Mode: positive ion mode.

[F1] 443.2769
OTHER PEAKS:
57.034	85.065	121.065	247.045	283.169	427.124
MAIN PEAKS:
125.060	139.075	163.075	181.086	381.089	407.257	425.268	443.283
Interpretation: Best ion formula, uncertain: C27H39O5+. This scan alone may not settle the call. Observed at 254 s.
Fragment ions: 57.034 C3H5O+ | 85.065 C5H9O+ | 121.065 C8H9O+ | 125.060 C7H9O2+ | 139.075 C8H11O2+ | 163.075 C10H11O2+ | 181.086 C10H13O3+ | 283.169 C19H23O2+ | 407.257 C27H35O3+ loss of 2 H2O | 425.268 C27H37O4+ loss of H2O | 443.283 precursor

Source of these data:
Organism: Alternaria
MS platform: Q Exactive
Method: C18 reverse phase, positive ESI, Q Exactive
Time: 3 weeks
Extract: ethyl acetate
Material: fungal culture extract
Dataset: Chemical and Genetic Fungal Diversity
